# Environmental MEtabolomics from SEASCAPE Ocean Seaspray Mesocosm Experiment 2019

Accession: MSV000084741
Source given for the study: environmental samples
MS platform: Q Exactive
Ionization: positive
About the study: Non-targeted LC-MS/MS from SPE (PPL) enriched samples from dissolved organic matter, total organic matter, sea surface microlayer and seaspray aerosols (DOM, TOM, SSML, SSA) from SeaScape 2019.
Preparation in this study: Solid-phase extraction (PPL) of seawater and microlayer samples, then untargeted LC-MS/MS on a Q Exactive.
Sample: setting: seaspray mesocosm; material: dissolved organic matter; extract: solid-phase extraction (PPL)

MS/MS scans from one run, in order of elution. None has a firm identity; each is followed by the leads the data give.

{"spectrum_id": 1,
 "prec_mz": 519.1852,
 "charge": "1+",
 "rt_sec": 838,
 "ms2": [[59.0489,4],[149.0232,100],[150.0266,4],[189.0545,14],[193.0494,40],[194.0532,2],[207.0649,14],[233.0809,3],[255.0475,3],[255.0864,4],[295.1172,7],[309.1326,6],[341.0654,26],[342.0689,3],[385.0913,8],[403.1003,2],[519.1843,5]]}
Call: Best ion formula, uncertain: C26H31O11+.
Annotated peaks: 59.0489 C3H7O+; 149.0232 C8H5O3+; 189.0545 C11H9O3+; 193.0494 C10H9O4+; 207.0649 C11H11O4+; 255.0864 C12H15O6+; 295.1172 C15H19O6+; 309.1326 C16H21O6+; 341.0654 C18H13O7+ loss of C8H18O4; 385.0913 C20H17O8+ loss of C6H14O3; 519.1843 precursor

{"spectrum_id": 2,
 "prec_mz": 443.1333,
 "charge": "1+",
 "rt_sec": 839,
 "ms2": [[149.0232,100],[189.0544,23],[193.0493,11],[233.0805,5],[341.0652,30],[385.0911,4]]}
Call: Best ion formula, uncertain: C23H23O9+.
Annotated peaks: 149.0232 C8H5O3+; 189.0544 C11H9O3+; 193.0493 C10H9O4+; 233.0805 C13H13O4+; 341.0652 C18H13O7+ loss of C5H10O2; 385.0911 C20H17O8+ loss of C3H6O

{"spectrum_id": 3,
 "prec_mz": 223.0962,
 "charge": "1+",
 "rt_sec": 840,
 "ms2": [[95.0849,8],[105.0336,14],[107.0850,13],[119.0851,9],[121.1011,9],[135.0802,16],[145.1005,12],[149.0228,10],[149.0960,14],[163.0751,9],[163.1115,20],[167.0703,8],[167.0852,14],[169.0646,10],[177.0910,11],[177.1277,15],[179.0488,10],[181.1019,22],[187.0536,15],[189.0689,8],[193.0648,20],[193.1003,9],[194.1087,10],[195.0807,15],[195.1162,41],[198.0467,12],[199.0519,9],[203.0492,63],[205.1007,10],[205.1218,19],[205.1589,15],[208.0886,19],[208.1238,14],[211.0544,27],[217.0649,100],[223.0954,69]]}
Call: Ion formula C12H15O4+; adduct and structure open. A better scan would help confirm this.

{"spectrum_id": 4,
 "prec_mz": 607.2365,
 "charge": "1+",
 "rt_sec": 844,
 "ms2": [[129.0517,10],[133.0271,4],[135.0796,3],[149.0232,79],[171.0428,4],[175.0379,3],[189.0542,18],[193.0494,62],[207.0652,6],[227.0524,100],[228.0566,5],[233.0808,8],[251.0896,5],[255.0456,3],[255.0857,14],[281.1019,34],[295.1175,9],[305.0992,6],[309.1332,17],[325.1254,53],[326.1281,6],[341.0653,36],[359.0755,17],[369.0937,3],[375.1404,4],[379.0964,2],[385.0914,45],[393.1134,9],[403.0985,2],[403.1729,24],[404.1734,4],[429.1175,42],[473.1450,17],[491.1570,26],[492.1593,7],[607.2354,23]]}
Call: Best ion formula, uncertain: C28H40NaO13+. A better scan would help confirm this.
Annotated peaks: 129.0517 C4H10NaO3+; 149.0232 C8H5O3+; 189.0542 C11H9O3+; 193.0494 C10H9O4+; 207.0652 C11H11O4+; 227.0524 C8H12NaO6+; 233.0808 C13H13O4+; 255.0857 C12H15O6+; 281.1019 C14H17O6+; 295.1175 C15H19O6+; 305.0992 C14H18NaO6+; 309.1332 C16H21O6+; 325.1254 C14H22NaO7+; 393.1134 C17H22NaO9+; 607.2354 precursor

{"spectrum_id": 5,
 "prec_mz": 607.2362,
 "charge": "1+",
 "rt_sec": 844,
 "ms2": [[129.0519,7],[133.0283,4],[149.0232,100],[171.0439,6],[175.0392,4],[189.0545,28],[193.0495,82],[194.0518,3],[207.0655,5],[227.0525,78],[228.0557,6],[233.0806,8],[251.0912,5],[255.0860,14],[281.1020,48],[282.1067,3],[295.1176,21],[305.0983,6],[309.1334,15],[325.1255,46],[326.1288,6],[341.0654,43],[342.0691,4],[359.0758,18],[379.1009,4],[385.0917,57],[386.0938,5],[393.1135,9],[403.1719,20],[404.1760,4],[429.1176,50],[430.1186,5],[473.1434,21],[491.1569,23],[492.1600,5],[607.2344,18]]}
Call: Likely formula C28H40O13 ([M+Na]+, ion C28H40NaO13+). A better scan would help confirm this.
Annotated peaks: 129.0519 C4H10NaO3+; 133.0283 C8H5O2+; 149.0232 C8H5O3+; 171.0439 C11H7O2+; 189.0545 C11H9O3+; 193.0495 C10H9O4+; 207.0655 C11H11O4+; 227.0525 C8H12NaO6+; 233.0806 C13H13O4+; 251.0912 C13H15O5+; 255.0860 C12H15O6+; 281.1020 C14H17O6+; 295.1176 C15H19O6+; 305.0983 C14H18NaO6+; 309.1334 C16H21O6+; 325.1255 C14H22NaO7+; 393.1135 C17H22NaO9+; 403.1719 C20H28NaO7+; 607.2344 precursor

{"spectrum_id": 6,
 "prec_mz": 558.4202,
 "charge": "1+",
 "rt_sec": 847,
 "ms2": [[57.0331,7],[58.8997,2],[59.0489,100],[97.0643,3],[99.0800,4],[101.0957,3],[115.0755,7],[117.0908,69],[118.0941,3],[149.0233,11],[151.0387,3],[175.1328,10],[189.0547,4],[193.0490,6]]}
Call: Likely PPG (9), CC(O)COC(C)COC(C)COC(C)COC(C)COC(C)COC(C)COC(C)COC(C)CO (C27H56O10, [M+NH4]+). Likely class: Organooxygen compounds.
Annotated peaks: 57.0331 C3H5O+; 59.0489 C3H7O+; 99.0800 C6H11O+; 115.0755 C6H11O2+; 117.0908 C6H13O2+; 149.0233 C8H5O3+; 175.1328 C9H19O3+; 193.0490 C10H9O4+
Structure candidates for C27H56O10 [M+NH4]+, most likely first: PPG (9), CC(O)COC(C)COC(C)COC(C)COC(C)COC(C)COC(C)COC(C)COC(C)CO (86%); something else (14%)

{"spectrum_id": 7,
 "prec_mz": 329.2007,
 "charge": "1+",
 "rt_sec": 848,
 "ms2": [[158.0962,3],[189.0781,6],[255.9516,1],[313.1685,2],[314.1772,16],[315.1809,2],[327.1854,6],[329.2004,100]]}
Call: Best ion formula, uncertain: C23H25N2+.
Annotated peaks: 158.0962 C11H12N+ loss of C12H13N; 313.1685 C22H21N2+ loss of CH4; 314.1772 C22H22N2+•; 329.2004 precursor

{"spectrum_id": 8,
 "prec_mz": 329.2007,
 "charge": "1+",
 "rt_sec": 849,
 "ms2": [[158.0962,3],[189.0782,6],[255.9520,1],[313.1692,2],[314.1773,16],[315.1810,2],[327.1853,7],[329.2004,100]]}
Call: Best ion formula, uncertain: C23H25N2+.
Annotated peaks: 158.0962 C11H12N+ loss of C12H13N; 313.1692 C22H21N2+ loss of CH4; 314.1773 C22H22N2+•; 329.2004 precursor

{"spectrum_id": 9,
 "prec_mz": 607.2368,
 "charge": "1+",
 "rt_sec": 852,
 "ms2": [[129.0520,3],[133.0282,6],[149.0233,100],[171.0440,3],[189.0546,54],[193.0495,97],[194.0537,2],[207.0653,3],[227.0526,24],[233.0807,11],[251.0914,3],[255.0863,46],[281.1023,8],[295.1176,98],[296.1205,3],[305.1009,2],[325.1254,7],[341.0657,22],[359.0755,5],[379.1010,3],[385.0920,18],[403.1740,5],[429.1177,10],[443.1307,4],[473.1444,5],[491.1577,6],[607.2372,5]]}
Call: Best ion formula, uncertain: C28H40NaO13+. A better scan would help confirm this.
Annotated peaks: 133.0282 C8H5O2+; 149.0233 C8H5O3+; 189.0546 C11H9O3+; 193.0495 C10H9O4+; 227.0526 C8H12NaO6+; 233.0807 C13H13O4+; 255.0863 C12H15O6+; 295.1176 C15H19O6+; 325.1254 C14H22NaO7+; 403.1740 C22H27O7+; 443.1307 C21H24NaO9+ loss of C7H16O4; 607.2372 precursor

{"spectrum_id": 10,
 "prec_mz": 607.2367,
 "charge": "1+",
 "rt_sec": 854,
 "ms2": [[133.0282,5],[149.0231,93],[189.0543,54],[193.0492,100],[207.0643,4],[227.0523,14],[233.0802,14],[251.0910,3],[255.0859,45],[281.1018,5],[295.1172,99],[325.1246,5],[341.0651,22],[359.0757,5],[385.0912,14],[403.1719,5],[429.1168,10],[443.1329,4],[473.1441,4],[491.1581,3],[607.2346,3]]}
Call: Best ion formula, uncertain: C28H40NaO13+. A better scan would help confirm this.
Annotated peaks: 133.0282 C8H5O2+; 149.0231 C8H5O3+; 189.0543 C11H9O3+; 193.0492 C10H9O4+; 227.0523 C8H12NaO6+; 233.0802 C13H13O4+; 255.0859 C12H15O6+; 281.1018 C14H17O6+; 295.1172 C15H19O6+; 325.1246 C14H22NaO7+; 403.1719 C20H28NaO7+; 607.2346 precursor

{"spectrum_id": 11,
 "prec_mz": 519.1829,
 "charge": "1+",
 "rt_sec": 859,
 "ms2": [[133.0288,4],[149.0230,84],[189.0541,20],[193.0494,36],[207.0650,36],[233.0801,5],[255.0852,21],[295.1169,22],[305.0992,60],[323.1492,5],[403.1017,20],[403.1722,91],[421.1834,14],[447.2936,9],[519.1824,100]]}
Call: Likely formula C24H32O11 ([M+Na]+, ion C24H32NaO11+). A better scan would help confirm this.
Annotated peaks: 133.0288 C8H5O2+; 149.0230 C8H5O3+; 189.0541 C11H9O3+; 193.0494 C10H9O4+; 207.0650 C11H11O4+; 233.0801 C13H13O4+; 255.0852 C12H15O6+; 295.1169 C15H19O6+; 305.0992 C14H18NaO6+; 403.1722 C20H28NaO7+ loss of C4H4O4; 519.1824 precursor

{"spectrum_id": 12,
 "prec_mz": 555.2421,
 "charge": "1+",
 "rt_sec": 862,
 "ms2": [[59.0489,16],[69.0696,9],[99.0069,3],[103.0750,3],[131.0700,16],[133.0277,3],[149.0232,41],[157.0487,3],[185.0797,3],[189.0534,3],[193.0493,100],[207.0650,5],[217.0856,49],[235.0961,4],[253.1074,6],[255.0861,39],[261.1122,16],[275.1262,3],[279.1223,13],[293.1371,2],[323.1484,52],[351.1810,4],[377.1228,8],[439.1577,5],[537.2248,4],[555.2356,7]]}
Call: Best ion formula, uncertain: C27H39O12+.
Annotated peaks: 59.0489 C3H7O+; 69.0696 C5H9+; 131.0700 C6H11O3+; 149.0232 C8H5O3+; 193.0493 C10H9O4+; 207.0650 C11H11O4+; 217.0856 C13H13O3+; 235.0961 C13H15O4+; 253.1074 C13H17O5+; 255.0861 C12H15O6+; 261.1122 C15H17O4+; 279.1223 C15H19O5+; 323.1484 C17H23O6+; 377.1228 C19H21O8+ loss of C8H18O4; 439.1577 C21H27O10+ loss of C6H12O2; 555.2356 precursor

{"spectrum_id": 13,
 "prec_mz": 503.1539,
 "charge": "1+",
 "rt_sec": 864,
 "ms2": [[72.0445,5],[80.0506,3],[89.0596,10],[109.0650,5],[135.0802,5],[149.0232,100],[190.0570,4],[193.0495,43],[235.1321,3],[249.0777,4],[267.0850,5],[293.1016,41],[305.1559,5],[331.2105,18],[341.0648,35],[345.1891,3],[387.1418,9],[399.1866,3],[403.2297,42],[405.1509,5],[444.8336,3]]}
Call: Likely formula C25H26O11 ([M+H]+, ion C25H27O11+).
Annotated peaks: 89.0596 C4H9O2+; 109.0650 C7H9O+; 135.0802 C9H11O+; 149.0232 C8H5O3+; 193.0495 C10H9O4+; 267.0850 C13H15O6+; 293.1016 C15H17O6+; 341.0648 C18H13O7+ loss of C7H14O4; 387.1418 C21H23O7+ loss of C4H4O4

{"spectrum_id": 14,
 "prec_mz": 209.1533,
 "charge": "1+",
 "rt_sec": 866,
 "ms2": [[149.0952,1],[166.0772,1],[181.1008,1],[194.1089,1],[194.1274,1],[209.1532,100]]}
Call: Ion formula C13H21O2+; adduct and structure open. A better scan would help confirm this.

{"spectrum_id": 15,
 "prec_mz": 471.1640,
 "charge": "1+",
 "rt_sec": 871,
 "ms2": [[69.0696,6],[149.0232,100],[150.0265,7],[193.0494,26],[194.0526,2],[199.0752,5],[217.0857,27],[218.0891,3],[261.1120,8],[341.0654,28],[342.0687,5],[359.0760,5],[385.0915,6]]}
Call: Best ion formula, uncertain: C25H27O9+. This ion alone may not settle the call.
Annotated peaks: 69.0696 C5H9+; 149.0232 C8H5O3+; 193.0494 C10H9O4+; 199.0752 C13H11O2+; 217.0857 C13H13O3+; 261.1120 C15H17O4+; 341.0654 C18H13O7+ loss of C7H14O2; 359.0760 C18H15O8+ loss of C7H12O; 385.0915 C20H17O8+ loss of C5H10O

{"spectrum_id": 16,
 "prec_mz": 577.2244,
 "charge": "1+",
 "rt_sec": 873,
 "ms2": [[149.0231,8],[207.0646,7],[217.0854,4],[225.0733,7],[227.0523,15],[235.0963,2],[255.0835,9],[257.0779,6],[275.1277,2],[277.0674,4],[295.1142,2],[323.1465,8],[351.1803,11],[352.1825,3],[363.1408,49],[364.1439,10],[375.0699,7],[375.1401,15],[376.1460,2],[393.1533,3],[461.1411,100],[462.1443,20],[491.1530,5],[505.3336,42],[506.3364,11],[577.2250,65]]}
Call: Likely formula C27H38O12 ([M+Na]+, ion C27H38NaO12+).
Annotated peaks: 149.0231 C8H5O3+; 207.0646 C11H11O4+; 225.0733 C9H14NaO5+; 227.0523 C8H12NaO6+; 255.0835 C10H16NaO6+; 257.0779 C13H14NaO4+; 277.0674 C12H14NaO6+; 323.1465 C15H24NaO6+; 351.1803 C19H27O6+; 363.1408 C17H24NaO7+; 375.1401 C18H24NaO7+; 461.1411 C21H26NaO10+ loss of C6H12O2; 577.2250 precursor
